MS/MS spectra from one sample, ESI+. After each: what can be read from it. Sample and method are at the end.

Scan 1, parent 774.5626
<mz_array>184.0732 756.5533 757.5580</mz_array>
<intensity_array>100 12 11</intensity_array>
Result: Ion C42H81NO9P+, likely [M+H]+ of C42H80NO9P; structure open. Estimated probability 0.77. Retention time: 6.5 min.
Peaks: 756.5533 C42H79NO8P+ (loss of H2O)

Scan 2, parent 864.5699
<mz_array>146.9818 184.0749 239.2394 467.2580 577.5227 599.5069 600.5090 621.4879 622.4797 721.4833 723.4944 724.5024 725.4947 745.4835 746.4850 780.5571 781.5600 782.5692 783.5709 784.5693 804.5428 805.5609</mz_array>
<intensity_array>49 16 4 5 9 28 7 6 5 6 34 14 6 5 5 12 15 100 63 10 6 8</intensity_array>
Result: Tentative composition C46H84NNaO10P+. Another ion of the same compound would help confirm this. Estimated probability 0.55. Retention time: 9.0 min.
Peaks: 599.5069 C39H67O4+ | 146.9818 C2H5NaO4P+

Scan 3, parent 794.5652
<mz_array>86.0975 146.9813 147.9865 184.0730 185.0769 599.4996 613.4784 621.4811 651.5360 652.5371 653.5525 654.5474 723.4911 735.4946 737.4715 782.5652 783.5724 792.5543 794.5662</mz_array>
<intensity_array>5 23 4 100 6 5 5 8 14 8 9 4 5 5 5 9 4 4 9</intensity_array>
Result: Tentative composition C45H81NO8P+. A better scan would help confirm this. Estimated probability 0.86. Retention time: 9.4 min.
Peaks: 794.5662 C45H81NO8P+ (precursor) | 735.4946 C42H72O8P+ (loss of C3H9N) | 723.4911 C41H72O8P+ (loss of C4H9N) | 654.5474 C42H72NO4+ | 653.5525 C43H73O4+ | 652.5371 C39H75NO4P+ | 621.4811 C34H70O7P+ | 599.4996 C39H67O4+ | 86.0975 C5H12N+

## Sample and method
Acquired on: impact
Preparation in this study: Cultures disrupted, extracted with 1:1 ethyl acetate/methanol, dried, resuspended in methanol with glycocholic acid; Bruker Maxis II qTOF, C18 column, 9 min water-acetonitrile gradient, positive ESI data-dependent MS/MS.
Run type: medium control
Time: 72 h
Setting: static 24-well plate, 37 C
Medium: Romling artificial sputum medium
Title: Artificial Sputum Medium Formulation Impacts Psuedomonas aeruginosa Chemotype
Keywords: artificial sputum medium, ASM, Biofilm
